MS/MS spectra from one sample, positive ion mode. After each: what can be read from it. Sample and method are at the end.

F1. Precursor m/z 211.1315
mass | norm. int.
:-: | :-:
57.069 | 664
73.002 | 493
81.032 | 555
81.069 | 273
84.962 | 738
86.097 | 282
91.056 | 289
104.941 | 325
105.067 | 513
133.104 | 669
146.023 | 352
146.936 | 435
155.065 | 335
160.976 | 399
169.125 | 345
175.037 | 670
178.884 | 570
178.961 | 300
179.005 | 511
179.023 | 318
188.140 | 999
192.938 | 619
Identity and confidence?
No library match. No confident formula. Elutes at 698 s.

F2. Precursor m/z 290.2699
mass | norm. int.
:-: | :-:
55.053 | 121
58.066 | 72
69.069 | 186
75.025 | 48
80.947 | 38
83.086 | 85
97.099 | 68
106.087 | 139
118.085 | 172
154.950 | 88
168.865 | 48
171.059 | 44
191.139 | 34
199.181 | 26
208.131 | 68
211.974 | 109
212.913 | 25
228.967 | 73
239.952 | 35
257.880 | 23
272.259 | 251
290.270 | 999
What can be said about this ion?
Composition C16H36NO3+; not identified further. Elutes at 703 s.

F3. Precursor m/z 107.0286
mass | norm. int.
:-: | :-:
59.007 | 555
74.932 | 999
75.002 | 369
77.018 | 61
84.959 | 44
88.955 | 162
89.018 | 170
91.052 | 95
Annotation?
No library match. No confident formula. Neutral losses: H2O to 89.018, CH4O to 75.002. Elutes at 704 s.

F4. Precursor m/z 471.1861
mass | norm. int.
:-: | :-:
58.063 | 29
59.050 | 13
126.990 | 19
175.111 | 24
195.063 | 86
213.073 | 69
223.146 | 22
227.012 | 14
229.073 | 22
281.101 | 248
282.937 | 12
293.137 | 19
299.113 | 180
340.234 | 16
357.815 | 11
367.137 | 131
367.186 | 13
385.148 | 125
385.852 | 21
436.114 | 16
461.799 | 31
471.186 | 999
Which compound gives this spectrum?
[M+Na]+ of C20H32O11, probably CC(O)CC(=O)OC(C)CC(=O)OC(C)CC(=O)OC(C)CC(=O)OC(C)CC(=O)O. Likely class: Carboxylic acids and derivatives. Confidence 0.75. Elutes at 708 s.
Assigned peaks: 471.186 C20H32NaO11+ (precursor) | 367.137 C16H24NaO8+ | 299.113 C14H19O7+ | 281.101 C12H18NaO6+ | 213.073 C8H14NaO5+ | 195.063 C8H12NaO4+ | 175.111 C12H15O+
Candidates for C20H32O11 [M+Na]+, with the chance of each: CC(O)CC(=O)OC(C)CC(=O)OC(C)CC(=O)OC(C)CC(=O)OC(C)CC(=O)O (0.75) | other (0.25)

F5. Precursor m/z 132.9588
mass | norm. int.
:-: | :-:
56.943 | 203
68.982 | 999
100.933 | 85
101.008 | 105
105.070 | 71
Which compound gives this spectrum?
Reads as inorganic or metal-containing ion. Confidence 0.80. Elutes at 709 s.

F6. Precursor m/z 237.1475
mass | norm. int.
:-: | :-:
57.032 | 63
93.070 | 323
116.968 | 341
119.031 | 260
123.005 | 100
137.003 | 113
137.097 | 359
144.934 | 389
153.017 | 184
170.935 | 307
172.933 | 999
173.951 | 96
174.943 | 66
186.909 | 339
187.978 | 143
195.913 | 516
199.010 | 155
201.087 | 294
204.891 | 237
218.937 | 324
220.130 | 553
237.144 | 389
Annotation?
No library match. No confident formula. Elutes at 713 s.

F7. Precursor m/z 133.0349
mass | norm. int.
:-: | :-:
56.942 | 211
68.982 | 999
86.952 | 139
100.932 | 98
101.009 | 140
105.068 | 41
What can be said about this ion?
Likely magnesium adduct ion: MgC3H9O4+. Confidence 0.74. Elutes at 722 s.

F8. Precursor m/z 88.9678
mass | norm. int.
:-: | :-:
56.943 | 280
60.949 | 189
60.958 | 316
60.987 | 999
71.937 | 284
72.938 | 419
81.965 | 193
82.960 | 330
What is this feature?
Reads as inorganic or metal-containing ion. Confidence 0.65. Elutes at 725 s.

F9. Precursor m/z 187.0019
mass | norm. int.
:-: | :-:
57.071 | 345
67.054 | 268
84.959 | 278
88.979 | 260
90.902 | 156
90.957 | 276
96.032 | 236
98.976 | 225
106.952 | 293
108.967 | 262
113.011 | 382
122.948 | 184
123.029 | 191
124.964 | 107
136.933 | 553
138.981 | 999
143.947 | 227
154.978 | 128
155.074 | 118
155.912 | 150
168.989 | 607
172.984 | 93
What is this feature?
Reads as inorganic or metal-containing ion. Confidence 0.65. Elutes at 728 s.

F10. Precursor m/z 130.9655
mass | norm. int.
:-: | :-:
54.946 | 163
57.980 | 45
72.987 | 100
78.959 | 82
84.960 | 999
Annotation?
Reads as inorganic or metal-containing ion. Confidence 0.80. Elutes at 733 s.

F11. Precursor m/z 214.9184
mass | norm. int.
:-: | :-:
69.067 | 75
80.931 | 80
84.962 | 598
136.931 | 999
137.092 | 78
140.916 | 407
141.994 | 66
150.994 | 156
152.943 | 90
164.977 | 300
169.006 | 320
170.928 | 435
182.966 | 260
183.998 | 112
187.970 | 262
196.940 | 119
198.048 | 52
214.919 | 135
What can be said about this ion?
Reads as inorganic or metal-containing ion. Confidence 0.65. Elutes at 736 s.

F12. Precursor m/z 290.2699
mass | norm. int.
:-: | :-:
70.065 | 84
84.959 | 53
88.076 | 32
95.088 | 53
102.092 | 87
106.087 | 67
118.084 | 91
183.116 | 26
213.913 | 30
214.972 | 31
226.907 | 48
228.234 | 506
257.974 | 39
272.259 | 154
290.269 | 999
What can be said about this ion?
Ion formula probably C16H36NO3+. Elutes at 738 s.

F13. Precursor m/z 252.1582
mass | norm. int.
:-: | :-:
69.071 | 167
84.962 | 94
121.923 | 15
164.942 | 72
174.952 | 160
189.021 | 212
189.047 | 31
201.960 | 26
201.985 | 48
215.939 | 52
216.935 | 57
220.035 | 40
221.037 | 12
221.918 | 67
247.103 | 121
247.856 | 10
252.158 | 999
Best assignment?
Composition C12H23NNaO3+; not identified further. Another ion of the same compound would help confirm this. Elutes at 738 s.

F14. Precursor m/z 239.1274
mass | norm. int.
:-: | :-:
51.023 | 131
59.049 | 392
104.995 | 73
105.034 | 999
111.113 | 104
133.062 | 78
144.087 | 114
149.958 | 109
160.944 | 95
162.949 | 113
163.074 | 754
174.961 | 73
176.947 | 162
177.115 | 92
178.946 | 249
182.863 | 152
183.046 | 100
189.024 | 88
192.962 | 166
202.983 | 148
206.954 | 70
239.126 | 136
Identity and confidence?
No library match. No confident formula. Elutes at 739 s.

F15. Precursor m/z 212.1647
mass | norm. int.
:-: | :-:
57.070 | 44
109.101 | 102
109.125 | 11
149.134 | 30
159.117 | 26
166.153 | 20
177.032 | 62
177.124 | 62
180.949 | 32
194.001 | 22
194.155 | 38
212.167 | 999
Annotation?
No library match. No confident formula. Elutes at 740 s.

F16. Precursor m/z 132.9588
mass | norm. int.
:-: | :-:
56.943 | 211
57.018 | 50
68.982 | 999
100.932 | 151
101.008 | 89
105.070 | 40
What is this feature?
Reads as inorganic or metal-containing ion. Confidence 0.80. Elutes at 740 s.

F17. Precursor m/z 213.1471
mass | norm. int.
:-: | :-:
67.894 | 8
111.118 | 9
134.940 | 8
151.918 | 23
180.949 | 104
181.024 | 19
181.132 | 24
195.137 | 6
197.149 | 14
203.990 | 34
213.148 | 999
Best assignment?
Composition C10H22NaO3+; not identified further. Another ion of the same compound would help confirm this. Elutes at 744 s.

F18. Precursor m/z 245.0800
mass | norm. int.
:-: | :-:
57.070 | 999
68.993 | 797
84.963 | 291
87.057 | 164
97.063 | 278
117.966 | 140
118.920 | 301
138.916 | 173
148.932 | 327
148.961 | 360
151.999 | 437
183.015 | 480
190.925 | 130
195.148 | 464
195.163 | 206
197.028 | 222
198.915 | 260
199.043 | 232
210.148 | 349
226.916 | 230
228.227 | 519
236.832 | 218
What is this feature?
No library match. No confident formula. Elutes at 747 s.

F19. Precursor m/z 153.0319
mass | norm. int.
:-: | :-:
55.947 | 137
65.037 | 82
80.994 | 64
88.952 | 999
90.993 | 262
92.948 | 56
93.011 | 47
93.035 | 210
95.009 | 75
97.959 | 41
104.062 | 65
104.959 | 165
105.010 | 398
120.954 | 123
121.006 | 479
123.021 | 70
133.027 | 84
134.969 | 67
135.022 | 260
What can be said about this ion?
Ion formula probably C4H10O4P+. Some main peaks are unassigned, so the spectrum may be mixed. Elutes at 749 s.

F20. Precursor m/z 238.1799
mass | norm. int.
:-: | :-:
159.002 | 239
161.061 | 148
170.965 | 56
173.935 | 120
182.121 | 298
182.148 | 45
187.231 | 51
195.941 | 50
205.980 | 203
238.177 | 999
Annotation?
Ion formula probably C12H25NNaO2+. Another ion of the same compound would help confirm this. Some main peaks are unassigned, so the spectrum may be mixed. Elutes at 755 s.

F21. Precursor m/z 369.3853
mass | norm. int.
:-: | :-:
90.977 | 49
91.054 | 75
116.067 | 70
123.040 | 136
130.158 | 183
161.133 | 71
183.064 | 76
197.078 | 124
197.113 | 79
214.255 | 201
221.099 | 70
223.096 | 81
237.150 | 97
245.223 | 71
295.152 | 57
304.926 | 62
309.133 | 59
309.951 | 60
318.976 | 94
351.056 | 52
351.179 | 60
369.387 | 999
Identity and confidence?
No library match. No confident formula. Elutes at 758 s.

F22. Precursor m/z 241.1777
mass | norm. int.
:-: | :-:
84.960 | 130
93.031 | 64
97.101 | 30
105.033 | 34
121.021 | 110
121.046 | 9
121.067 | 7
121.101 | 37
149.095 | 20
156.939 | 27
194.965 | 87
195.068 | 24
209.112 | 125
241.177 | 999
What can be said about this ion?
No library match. No confident formula. Elutes at 760 s.

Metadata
Species: Mus musculus
MS platform: 6545 Q-TOF LC/MS
Treatment: no ARDS, untreated
Health: healthy
Material: bronchoalveolar lavage fluid
Latitude and longitude as deposited: 40.00 N, 83.02 W
Extract: chloroform-methanol-water (1:3:1)
Title: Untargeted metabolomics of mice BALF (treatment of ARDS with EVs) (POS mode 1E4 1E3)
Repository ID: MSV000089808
